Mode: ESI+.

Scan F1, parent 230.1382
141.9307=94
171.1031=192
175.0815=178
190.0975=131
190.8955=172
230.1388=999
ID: Ion formula probably C11H20NO4+. Observed at 235 s.

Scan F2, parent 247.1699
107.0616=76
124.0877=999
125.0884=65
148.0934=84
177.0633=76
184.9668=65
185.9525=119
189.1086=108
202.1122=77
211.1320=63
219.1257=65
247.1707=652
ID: Ion formula probably C16H23O2+. Estimated probability 0.70. Observed at 442 s.

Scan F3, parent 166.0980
121.0663=17
124.0865=144 "C6H10N3+ (loss of C2H2O)"
124.1495=20
125.0681=47
125.0850=29
148.0826=21
166.0976=999 "precursor"
ID: Ion formula probably C8H12N3O+. This scan alone may not settle the call. Estimated probability 0.85. Observed at 224 s.

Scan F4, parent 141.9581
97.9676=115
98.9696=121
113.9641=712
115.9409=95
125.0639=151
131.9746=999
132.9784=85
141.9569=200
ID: Reads as inorganic or metal-containing ion. Estimated probability 0.80. Observed at 282 s.

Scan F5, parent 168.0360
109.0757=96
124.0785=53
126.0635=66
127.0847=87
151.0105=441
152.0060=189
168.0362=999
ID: Neutral losses: NH3 to 151.0105. Observed at 441 s.

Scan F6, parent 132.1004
86.0958=604 "C5H12N+ (loss of CH2O2)"
87.0973=148
132.1006=999 "precursor"
ID: Likely formula C6H13NO2 ([M+H]+, ion C6H14NO2+). Class: Carboxylic acids and derivatives. Estimated probability 0.94. Observed at 412 s.
Candidates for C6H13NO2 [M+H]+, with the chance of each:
Leucine, CC(C)CC(N)C(=O)O, p=0.29
Isoleucine, CCC(C)C(N)C(=O)O, p=0.07
something else, p=0.64

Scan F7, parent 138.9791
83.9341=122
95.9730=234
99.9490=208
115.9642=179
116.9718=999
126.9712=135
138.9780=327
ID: Reads as inorganic or metal-containing ion. Estimated probability 0.80. Observed at 253 s.

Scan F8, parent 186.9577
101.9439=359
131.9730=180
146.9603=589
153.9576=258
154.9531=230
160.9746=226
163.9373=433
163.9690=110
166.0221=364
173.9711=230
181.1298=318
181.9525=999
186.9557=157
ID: Reads as inorganic or metal-containing ion. This scan alone may not settle the call. Estimated probability 0.67. Observed at 295 s.

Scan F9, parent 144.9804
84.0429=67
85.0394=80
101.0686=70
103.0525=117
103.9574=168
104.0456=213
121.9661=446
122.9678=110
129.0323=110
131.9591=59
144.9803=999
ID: Reads as inorganic or metal-containing ion. Estimated probability 0.80. Observed at 448 s.

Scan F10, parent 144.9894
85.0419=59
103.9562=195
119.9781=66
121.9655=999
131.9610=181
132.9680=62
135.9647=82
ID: Reads as inorganic or metal-containing ion. Estimated probability 0.80. Observed at 247 s.

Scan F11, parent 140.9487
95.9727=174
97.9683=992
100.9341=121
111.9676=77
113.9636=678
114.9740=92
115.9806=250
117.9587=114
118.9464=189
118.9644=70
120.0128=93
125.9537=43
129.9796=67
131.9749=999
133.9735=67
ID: Reads as inorganic or metal-containing ion. Estimated probability 0.80. Observed at 262 s.

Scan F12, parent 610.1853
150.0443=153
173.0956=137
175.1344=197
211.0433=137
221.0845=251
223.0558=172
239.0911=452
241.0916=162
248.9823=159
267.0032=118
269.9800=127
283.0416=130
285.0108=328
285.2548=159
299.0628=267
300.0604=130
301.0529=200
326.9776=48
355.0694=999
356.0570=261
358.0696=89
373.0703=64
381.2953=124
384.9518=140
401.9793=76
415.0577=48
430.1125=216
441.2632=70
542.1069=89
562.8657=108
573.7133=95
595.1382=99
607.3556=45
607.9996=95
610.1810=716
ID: Reads as siloxane background ion. This scan alone may not settle the call. Estimated probability 0.93. Observed at 493 s.

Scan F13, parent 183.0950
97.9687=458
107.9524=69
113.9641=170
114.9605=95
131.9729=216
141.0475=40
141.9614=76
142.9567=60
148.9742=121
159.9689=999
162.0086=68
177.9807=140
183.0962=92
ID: Reads as inorganic or metal-containing ion. Estimated probability 0.80. Observed at 306 s.

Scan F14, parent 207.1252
96.0792=127
130.0264=107
148.0819=134
165.1135=709 "C8H13N4+ (loss of C2H2O)"
166.0935=307
207.1227=999 "precursor"
ID: Ion formula probably C10H15N4O+. This scan alone may not settle the call. Estimated probability 0.65. Observed at 213 s.

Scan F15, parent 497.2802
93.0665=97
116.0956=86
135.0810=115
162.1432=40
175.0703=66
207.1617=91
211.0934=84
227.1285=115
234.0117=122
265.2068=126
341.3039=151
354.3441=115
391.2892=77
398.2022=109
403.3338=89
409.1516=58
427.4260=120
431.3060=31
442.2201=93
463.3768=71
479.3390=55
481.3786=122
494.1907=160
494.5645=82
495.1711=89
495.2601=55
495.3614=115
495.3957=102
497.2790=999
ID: Ion formula probably C28H43NaO4P+. This ion alone may not settle the call. Observed at 206 s.

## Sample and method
Acquired on: maXis
Run details: run type: blank
Study: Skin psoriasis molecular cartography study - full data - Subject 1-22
Tags: Skin, Psoriasis
MassIVE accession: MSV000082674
